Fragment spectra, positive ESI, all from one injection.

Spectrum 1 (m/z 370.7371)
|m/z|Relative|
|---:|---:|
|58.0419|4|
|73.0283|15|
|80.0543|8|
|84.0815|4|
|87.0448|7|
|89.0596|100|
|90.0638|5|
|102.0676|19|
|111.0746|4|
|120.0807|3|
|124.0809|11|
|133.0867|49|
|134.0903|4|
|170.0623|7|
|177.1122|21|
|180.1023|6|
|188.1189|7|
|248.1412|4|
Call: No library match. No formula scored well. By mass alone: 89.0596 C4H9O2+, 87.0448 C4H7O2+, 73.0283 C3H5O2+. Possible markers: 89.0596 (polyethylene glycol unit). Retention time: 3.3 min.

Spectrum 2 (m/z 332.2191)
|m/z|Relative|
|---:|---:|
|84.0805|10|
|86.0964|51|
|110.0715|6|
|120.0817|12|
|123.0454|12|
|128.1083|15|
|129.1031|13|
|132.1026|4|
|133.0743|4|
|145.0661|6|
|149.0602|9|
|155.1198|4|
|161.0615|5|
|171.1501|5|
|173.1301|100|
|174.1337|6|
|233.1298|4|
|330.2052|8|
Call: C15H30N3O5+; most likely C15H29N3O5 as [M+H]+. No structure assigned. A better scan would help confirm this. (p = 0.90). Retention time: 2.8 min.
Assigned peaks: m/z 233.1298 C13H17N2O2+; m/z 173.1301 C8H17N2O2+; m/z 171.1501 C9H19N2O+; m/z 161.0615 C10H9O2+; m/z 149.0602 C9H9O2+; m/z 145.0661 C10H9O+; m/z 132.1026 C6H14NO2+; m/z 129.1031 C6H13N2O+; m/z 128.1083 C7H14NO+; m/z 123.0454 C7H7O2+; m/z 120.0817 C8H10N+; m/z 110.0715 C5H8N3+; m/z 86.0964 C5H12N+; m/z 84.0805 C5H10N+
Ranked candidates for C15H29N3O5 [M+H]+: Ser-Ile-Ile, CCC(C)C(NC(=O)C(NC(=O)C(N)CO)C(C)CC)C(=O)O (5%); Ser-Ile-Leu, CCC(C)C(NC(=O)C(N)CO)C(=O)NC(CC(C)C)C(=O)O (3%); Ser-Leu-Leu, CC(C)CC(NC(=O)C(CC(C)C)NC(=O)C(N)CO)C(=O)O (3%); not listed (89%)

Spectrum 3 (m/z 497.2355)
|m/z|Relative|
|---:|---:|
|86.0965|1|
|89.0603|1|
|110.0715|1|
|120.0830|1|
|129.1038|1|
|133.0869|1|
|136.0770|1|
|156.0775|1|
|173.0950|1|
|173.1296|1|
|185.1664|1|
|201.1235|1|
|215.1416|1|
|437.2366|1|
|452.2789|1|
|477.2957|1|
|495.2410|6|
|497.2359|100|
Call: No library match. No formula scored well. Precursor loses C12H20O10 to 173.1296. By mass alone: 89.0603 C4H9O2+, 86.0965 C5H12N+. Possible markers: 86.0965 (leucine or isoleucine immonium). Retention time: 2.9 min.

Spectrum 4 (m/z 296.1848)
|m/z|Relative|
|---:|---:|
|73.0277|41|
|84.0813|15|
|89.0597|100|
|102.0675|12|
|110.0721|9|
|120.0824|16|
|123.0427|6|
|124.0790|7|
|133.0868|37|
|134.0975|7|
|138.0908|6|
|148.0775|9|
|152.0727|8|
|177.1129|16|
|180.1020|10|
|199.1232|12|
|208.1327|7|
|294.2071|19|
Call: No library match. Tentative formulas, best first: C16H26NO4+ (score 0.23, explains 84%). By mass alone: 89.0597 C4H9O2+, 84.0813 C5H10N+, 73.0277 C3H5O2+. Possible markers: 89.0597 (polyethylene glycol unit). Retention time: 3.1 min.

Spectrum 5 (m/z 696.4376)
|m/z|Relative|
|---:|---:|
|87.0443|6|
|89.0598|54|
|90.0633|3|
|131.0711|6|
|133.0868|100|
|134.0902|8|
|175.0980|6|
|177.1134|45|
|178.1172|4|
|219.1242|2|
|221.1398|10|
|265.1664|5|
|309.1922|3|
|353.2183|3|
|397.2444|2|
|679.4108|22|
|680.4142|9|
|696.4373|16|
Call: Likely HO-PEG15-OH, OCCOCCOCCOCCOCCOCCOCCOCCOCCOCCOCCOCCOCCOCCOCCO (C30H62O16, [M+NH4]+). Likely class: Organooxygen compounds. (p = 0.76). Retention time: 3.2 min.
Assigned peaks: m/z 696.4373 precursor; m/z 679.4108 C30H63O16+; m/z 265.1664 C12H25O6+; m/z 221.1398 C10H21O5+; m/z 177.1134 C8H17O4+; m/z 175.0980 C8H15O4+; m/z 133.0868 C6H13O3+; m/z 131.0711 C6H11O3+; m/z 89.0598 C4H9O2+; m/z 87.0443 C4H7O2+
Ranked candidates for C30H62O16 [M+NH4]+: HO-PEG15-OH, OCCOCCOCCOCCOCCOCCOCCOCCOCCOCCOCCOCCOCCOCCOCCO (76%); not listed (24%)

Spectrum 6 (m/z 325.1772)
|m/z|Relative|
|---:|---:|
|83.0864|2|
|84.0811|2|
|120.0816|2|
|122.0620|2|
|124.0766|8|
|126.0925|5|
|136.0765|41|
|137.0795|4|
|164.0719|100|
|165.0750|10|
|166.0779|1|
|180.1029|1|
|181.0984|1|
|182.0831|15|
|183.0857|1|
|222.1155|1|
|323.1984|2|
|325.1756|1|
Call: Ion formula probably C16H25N2O5+. This spectrum alone may not be enough to confirm it. (p = 0.71). Retention time: 2.9 min.
Assigned peaks: m/z 325.1756 precursor; m/z 182.0831 C9H12NO3+; m/z 164.0719 C9H10NO2+; m/z 136.0765 C8H10NO+; m/z 126.0925 C7H12NO+; m/z 124.0766 C7H10NO+

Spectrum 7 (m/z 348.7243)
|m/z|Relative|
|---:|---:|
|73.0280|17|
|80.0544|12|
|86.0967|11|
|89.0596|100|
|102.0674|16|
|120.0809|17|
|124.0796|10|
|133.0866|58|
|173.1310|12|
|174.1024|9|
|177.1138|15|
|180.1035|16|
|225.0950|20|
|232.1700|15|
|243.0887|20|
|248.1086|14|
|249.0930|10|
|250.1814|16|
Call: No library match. No formula scored well. By mass alone: 89.0596 C4H9O2+, 86.0967 C5H12N+, 73.0280 C3H5O2+. Possible markers: 89.0596 (polyethylene glycol unit). Retention time: 3.2 min.

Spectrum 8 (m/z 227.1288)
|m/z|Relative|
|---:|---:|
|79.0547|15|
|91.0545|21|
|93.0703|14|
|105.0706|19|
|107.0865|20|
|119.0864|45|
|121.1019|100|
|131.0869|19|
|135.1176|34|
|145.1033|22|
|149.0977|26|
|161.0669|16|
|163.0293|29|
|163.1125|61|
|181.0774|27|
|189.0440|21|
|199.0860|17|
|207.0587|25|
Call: C12H19O4+; most likely C12H18O4 as [M+H]+. No structure assigned. (p = 0.89). Retention time: 2.8 min.
Assigned peaks: m/z 163.1125 C11H15O+; m/z 149.0977 C10H13O+; m/z 145.1033 C11H13+; m/z 135.1176 C10H15+; m/z 131.0869 C10H11+; m/z 121.1019 C9H13+; m/z 119.0864 C9H11+; m/z 107.0865 C8H11+; m/z 105.0706 C8H9+; m/z 93.0703 C7H9+; m/z 91.0545 C7H7+; m/z 79.0547 C6H7+
Ranked candidates for C12H18O4 [M+H]+: 12-hydroxyjasmonic acid, O=C(O)CC1CCC(=O)C1CC=CCCO (15%); 5-[4-(5-oxooxolan-2-yl)butyl]oxolan-2-one, O=C1CCC(CCCCC2CCC(=O)O2)O1 (10%); 3-(2-oxo-1-oxaspiro[4.5]decan-4-yl)propanoic acid, O=C(O)CCC1CC(=O)OC12CCCCC2 (3%); not listed (72%)

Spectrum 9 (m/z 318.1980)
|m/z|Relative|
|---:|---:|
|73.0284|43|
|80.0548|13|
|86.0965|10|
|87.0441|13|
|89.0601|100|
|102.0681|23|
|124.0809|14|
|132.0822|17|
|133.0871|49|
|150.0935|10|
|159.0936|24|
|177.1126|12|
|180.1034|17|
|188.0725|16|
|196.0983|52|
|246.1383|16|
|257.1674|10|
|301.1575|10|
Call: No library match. No formula scored well. By mass alone: 89.0601 C4H9O2+, 87.0441 C4H7O2+, 86.0965 C5H12N+, 73.0284 C3H5O2+. Possible markers: 89.0601 (polyethylene glycol unit). Retention time: 3.2 min.

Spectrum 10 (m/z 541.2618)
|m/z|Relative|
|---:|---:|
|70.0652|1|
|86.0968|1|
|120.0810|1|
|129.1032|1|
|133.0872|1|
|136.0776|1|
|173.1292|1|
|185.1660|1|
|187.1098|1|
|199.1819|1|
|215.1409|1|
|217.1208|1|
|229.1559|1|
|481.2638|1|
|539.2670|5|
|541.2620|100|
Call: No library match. No formula scored well. By mass alone: 86.0968 C5H12N+, 70.0652 C4H8N+. Possible markers: 86.0968 (leucine or isoleucine immonium). Retention time: 3.0 min.

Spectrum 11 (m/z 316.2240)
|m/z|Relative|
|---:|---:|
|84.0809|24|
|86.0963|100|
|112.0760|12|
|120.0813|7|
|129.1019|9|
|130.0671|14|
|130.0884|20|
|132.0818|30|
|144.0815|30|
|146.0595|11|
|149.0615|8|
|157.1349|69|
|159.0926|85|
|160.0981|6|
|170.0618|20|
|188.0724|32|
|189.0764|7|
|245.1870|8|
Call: Ion formula probably C15H30N3O4+. (p = 0.71). Retention time: 2.9 min.
Assigned peaks: m/z 245.1870 C12H25N2O3+; m/z 170.0618 C11H8NO+; m/z 159.0926 C10H11N2+; m/z 157.1349 C8H17N2O+; m/z 149.0615 C9H9O2+; m/z 146.0595 C9H8NO+; m/z 144.0815 C10H10N+; m/z 132.0818 C9H10N+; m/z 130.0884 C6H12NO2+; m/z 130.0671 C9H8N+; m/z 129.1019 C6H13N2O+; m/z 120.0813 C8H10N+; m/z 112.0760 C6H10NO+; m/z 86.0963 C5H12N+; m/z 84.0809 C5H10N+

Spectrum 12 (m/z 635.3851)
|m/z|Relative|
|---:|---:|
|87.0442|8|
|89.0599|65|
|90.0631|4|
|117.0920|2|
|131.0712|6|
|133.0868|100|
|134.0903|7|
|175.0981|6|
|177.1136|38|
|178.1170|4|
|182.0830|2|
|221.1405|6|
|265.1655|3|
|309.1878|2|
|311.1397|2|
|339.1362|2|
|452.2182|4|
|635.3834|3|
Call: Likely HO-PEG14-OH, OCCOCCOCCOCCOCCOCCOCCOCCOCCOCCOCCOCCOCCOCCO (C28H58O15, [M+H]+). Likely class: Organooxygen compounds. (p = 0.81). Retention time: 3.1 min.
Assigned peaks: m/z 635.3834 precursor; m/z 221.1405 C10H21O5+; m/z 177.1136 C8H17O4+; m/z 175.0981 C8H15O4+; m/z 133.0868 C6H13O3+; m/z 131.0712 C6H11O3+; m/z 89.0599 C4H9O2+; m/z 87.0442 C4H7O2+
Ranked candidates for C28H58O15 [M+H]+: HO-PEG14-OH, OCCOCCOCCOCCOCCOCCOCCOCCOCCOCCOCCOCCOCCOCCO (81%); not listed (19%)

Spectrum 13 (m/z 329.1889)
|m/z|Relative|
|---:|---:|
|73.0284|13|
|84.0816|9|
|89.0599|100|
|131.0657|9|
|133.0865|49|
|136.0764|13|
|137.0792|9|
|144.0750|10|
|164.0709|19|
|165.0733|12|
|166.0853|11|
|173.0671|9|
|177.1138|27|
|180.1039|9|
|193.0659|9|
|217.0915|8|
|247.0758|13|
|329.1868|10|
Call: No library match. No formula scored well. By mass alone: 89.0599 C4H9O2+, 84.0816 C5H10N+, 73.0284 C3H5O2+. Possible markers: 89.0599 (polyethylene glycol unit). Retention time: 3.1 min.

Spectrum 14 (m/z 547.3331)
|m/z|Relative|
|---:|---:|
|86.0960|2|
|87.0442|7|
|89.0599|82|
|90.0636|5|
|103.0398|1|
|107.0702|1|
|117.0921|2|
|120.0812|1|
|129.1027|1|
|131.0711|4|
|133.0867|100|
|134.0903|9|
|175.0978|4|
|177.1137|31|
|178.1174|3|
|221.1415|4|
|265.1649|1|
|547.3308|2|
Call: Likely dodecaethylene glycol, OCCOCCOCCOCCOCCOCCOCCOCCOCCOCCOCCOCCO (C24H50O13, [M+H]+). Likely class: Organooxygen compounds. (p = 0.83). Retention time: 3.0 min.
Assigned peaks: m/z 547.3308 precursor; m/z 177.1137 C8H17O4+; m/z 133.0867 C6H13O3+; m/z 131.0711 C6H11O3+; m/z 89.0599 C4H9O2+; m/z 87.0442 C4H7O2+
Ranked candidates for C24H50O13 [M+H]+: dodecaethylene glycol, OCCOCCOCCOCCOCCOCCOCCOCCOCCOCCOCCOCCO (83%); not listed (17%)

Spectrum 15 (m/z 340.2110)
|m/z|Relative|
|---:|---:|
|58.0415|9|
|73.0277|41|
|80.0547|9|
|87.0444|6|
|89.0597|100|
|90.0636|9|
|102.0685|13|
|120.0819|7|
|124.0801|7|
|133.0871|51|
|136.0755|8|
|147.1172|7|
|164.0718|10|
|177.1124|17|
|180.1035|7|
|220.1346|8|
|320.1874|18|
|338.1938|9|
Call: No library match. Tentative formulas, best first: C18H30NO5+ (score 0.09, explains 81%). By mass alone: 120.0819 C8H10N+, 89.0597 C4H9O2+, 87.0444 C4H7O2+, 73.0277 C3H5O2+. Possible markers: 89.0597 (polyethylene glycol unit). Retention time: 3.2 min.

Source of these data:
Source: Homo sapiens
Instrument: maXis
This injection: material: homogenized human fecal material; method: positive polarity, maXis Q-TOF
Title: NIST Human Fecal Material Standards Positive Polarity Q-TOF
